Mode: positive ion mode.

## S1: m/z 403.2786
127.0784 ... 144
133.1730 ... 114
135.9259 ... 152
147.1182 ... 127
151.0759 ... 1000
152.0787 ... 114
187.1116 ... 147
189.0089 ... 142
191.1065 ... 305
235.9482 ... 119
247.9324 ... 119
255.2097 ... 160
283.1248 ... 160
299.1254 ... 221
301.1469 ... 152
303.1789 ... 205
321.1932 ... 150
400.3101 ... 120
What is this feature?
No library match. No confident formula. Low-mass fragments fit 151.0759 C9H11O2+. It comes off at 526 s.

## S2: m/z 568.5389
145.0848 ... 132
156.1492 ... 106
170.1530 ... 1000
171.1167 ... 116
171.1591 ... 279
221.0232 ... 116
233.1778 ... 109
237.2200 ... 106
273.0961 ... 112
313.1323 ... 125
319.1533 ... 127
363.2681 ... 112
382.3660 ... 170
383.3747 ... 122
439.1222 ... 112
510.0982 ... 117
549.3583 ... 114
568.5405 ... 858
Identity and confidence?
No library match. No confident formula. Low-mass fragments fit 171.1167 C13H15+. It comes off at 555 s.

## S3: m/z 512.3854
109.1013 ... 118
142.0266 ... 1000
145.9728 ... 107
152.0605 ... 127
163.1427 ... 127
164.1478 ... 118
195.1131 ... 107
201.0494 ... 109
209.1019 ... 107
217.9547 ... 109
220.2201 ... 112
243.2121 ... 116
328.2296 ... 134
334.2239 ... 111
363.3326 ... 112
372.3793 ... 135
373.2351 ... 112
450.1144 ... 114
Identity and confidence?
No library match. No confident formula. Low-mass fragments fit 109.1013 C8H13+. It comes off at 561 s.

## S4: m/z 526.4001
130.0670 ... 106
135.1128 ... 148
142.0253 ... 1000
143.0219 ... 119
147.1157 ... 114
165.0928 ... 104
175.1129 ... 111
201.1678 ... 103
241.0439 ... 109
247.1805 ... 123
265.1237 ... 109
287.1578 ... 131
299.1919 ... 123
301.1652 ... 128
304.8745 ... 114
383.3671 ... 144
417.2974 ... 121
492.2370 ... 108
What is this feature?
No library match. No confident formula. Low-mass fragments fit 147.1157 C11H15+. It comes off at 561 s.

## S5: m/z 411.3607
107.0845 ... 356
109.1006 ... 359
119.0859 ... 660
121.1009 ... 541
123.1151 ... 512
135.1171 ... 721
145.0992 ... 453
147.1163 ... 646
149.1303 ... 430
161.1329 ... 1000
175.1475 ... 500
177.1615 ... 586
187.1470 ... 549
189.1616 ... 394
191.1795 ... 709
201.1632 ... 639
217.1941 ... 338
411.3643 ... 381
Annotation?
C29H47O+; most likely C29H46O as [M+H]+. No structure assigned. It comes off at 572 s.
Annotated peaks: 107.0845: C8H11+; 109.1006: C8H13+; 119.0859: C9H11+; 121.1009: C9H13+; 135.1171: C10H15+; 147.1163: C11H15+; 161.1329: C12H17+; 175.1475: C13H19+; 187.1470: C14H19+; 191.1795: C14H23+; 201.1632: C15H21+; 217.1941: C16H25+ (C13H22O lost); 411.3643: precursor
Chance of each structure for C29H46O [M+H]+: 0.29 CC1(C)CCC2CCC3(C)C(=CCC4C5(C)CCC(=O)C(C)(C)C5CCC43C)C2C1; 0.03 CC1CCC2(C)CCC3(C)C(=CCC4C5(C)CCC(=O)C(C)C5CCC43C)C2C1C; 0.68 not listed

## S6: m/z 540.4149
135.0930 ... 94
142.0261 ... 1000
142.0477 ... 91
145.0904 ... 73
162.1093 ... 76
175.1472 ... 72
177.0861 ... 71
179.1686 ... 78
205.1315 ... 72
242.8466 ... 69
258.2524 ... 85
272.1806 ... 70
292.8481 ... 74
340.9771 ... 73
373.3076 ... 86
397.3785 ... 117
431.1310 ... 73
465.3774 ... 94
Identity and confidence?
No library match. No confident formula. It comes off at 598 s.

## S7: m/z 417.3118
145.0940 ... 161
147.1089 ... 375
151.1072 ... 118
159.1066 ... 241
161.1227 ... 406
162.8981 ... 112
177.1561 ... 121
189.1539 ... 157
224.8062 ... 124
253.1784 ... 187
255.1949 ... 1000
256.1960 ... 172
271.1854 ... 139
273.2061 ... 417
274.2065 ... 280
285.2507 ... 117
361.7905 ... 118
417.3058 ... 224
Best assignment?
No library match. No confident formula. Low-mass fragments fit 151.1072 C5H15N2O3+. It comes off at 609 s.

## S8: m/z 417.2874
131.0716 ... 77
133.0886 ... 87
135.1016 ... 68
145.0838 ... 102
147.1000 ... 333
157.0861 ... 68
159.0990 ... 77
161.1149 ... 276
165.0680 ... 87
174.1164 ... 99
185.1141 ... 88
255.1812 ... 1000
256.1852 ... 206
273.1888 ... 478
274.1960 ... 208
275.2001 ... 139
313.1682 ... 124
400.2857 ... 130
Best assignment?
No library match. No confident formula. Low-mass fragments fit 157.0861 C8H13O3+, 135.1016 C6H15O3+. It comes off at 611 s.

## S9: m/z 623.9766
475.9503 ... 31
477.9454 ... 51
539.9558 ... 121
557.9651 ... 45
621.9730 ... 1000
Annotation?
Reads as inorganic or metal-containing ion. It comes off at 617 s.

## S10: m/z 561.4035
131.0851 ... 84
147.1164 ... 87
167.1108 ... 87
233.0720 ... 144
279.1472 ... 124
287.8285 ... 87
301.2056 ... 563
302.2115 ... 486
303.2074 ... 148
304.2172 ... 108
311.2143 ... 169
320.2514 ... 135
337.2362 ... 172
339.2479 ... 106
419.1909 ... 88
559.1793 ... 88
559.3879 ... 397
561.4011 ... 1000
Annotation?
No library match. No confident formula. Low-mass fragments fit 147.1164 C11H15+, 131.0851 C10H11+. It comes off at 623 s.

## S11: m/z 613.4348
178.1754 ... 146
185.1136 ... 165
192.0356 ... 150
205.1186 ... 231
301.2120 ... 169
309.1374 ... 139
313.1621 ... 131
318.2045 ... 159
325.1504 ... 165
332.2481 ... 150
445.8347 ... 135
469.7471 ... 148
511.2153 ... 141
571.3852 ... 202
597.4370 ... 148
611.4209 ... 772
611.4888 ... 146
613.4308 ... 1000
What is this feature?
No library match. No confident formula. It comes off at 624 s.

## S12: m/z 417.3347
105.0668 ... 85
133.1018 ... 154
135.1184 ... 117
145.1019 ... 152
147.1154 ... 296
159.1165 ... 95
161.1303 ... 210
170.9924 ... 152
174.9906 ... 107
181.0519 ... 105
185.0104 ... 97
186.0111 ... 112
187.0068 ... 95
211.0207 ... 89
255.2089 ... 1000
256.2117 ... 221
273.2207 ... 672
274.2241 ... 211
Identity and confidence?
[M+H]+ of C27H44O3; a weak lead is Tigogenin, CC1CCC2(OC1)OC1CC3C4CCC5CC(O)CCC5(C)C4CCC3(C)C1C2C or something close to it. It comes off at 639 s.
Annotated peaks: 133.1018: C10H13+; 159.1165: C12H15+; 255.2089: C19H27+ (C8H18O3 lost); 273.2207: C19H29O+ (C8H16O2 lost)
Chance of each structure for C27H44O3 [M+H]+: 0.28 Tigogenin, CC1CCC2(OC1)OC1CC3C4CCC5CC(O)CCC5(C)C4CCC3(C)C1C2C; 0.10 CC1=C(CCC(C)CO)OC2CC3C4CCC5CC(O)CCC5(C)C4CCC3(C)C12; 0.06 CC1CCC2(OC1)OC1CC3C4CCC5CCC(O)CC5(C)C4CCC3(C)C1C2C; 0.06 CC1CCC2(OC1)OC1CC3C4CCC5CCCCC5(C)C4CC(O)C3(C)C1C2C; 0.50 not listed

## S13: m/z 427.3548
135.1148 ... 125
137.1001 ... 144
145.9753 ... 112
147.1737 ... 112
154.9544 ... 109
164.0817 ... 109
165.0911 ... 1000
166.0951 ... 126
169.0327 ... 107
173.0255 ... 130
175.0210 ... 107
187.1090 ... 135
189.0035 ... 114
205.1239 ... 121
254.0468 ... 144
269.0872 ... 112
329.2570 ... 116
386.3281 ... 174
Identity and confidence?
Tentative composition C29H47O2+. Some main peaks are unassigned, so the spectrum may be mixed. It comes off at 688 s.

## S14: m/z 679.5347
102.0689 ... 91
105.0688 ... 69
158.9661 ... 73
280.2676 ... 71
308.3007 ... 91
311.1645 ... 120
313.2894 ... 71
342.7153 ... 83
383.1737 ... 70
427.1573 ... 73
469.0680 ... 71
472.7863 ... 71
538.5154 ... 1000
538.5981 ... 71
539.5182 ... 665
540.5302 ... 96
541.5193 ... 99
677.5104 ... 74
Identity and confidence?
A weak lead: PE-Cer 34:0;O3, C36H75N2O7P, [M+H]+. It comes off at 689 s.
Annotated peaks: 105.0688: C8H9+; 313.2894: C23H37+; 538.5154: C34H68NO3+ (C2H8NO4P lost)

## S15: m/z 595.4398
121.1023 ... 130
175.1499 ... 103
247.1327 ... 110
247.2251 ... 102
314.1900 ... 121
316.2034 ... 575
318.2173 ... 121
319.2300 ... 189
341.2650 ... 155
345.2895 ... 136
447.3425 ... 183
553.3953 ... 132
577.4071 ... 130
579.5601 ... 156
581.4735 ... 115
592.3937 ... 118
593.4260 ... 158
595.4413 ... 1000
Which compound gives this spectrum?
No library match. No confident formula. Precursor loses C3H6 to 553.3953. It comes off at 704 s.

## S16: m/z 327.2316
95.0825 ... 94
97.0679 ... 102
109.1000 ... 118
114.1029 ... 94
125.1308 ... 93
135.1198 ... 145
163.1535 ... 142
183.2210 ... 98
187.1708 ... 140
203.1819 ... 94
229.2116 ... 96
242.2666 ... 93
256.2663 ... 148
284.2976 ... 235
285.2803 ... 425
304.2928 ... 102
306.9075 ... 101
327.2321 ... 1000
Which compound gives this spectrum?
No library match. No confident formula. Low-mass fragments fit 109.1000 C8H13+. It comes off at 708 s.

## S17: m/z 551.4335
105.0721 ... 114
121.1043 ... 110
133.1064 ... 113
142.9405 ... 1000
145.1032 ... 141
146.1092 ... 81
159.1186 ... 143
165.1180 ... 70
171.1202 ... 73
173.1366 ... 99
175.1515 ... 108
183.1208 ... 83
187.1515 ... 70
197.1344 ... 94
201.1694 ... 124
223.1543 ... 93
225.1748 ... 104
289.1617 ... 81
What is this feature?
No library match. No confident formula. It comes off at 730 s.

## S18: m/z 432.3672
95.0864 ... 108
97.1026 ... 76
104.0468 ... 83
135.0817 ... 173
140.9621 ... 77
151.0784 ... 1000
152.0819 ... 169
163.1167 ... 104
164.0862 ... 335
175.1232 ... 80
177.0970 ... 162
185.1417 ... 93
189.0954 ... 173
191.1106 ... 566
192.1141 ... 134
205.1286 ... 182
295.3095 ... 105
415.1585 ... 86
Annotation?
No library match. No confident formula. It comes off at 734 s.

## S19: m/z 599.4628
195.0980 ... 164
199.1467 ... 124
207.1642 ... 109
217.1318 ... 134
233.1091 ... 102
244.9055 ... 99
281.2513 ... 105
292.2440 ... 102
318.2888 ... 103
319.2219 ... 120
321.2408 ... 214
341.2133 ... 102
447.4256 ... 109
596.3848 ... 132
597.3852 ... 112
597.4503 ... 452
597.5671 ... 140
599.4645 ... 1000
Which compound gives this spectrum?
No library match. No confident formula. It comes off at 757 s.

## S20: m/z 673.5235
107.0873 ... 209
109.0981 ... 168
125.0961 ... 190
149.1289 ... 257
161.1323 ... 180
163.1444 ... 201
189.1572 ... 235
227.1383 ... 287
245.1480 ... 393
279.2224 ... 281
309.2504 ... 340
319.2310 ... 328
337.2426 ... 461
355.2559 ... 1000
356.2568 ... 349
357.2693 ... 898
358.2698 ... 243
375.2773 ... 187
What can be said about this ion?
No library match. No confident formula. Low-mass fragments fit 161.1323 C12H17+, 125.0961 C8H13O+. It comes off at 763 s.

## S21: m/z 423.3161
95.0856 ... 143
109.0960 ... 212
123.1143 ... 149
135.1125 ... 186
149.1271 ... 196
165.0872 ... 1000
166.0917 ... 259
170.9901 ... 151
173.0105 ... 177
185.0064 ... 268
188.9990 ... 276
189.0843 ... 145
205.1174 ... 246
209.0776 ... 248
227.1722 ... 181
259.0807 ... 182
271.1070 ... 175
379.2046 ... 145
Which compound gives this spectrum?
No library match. No confident formula. Low-mass fragments fit 135.1125 C5H15N2O2+, 95.0856 C7H11+. It comes off at 764 s.

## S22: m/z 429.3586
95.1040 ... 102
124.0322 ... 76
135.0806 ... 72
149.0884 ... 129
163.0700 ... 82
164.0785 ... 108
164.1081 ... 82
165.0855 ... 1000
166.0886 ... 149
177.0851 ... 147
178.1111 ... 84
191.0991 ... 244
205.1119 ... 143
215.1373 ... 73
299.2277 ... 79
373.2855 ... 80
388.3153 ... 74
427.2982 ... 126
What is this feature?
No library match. No confident formula. Low-mass fragments fit 135.0806 C9H11O+. It comes off at 830 s.

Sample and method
Organism: Homo sapiens
Mass spectrometer: maXis
Preparation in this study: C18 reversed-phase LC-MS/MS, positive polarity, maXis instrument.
Sample metadata: method: C18 LC-MS/MS, positive mode, maXis; material: stool; clinical group: inflammatory bowel disease
Data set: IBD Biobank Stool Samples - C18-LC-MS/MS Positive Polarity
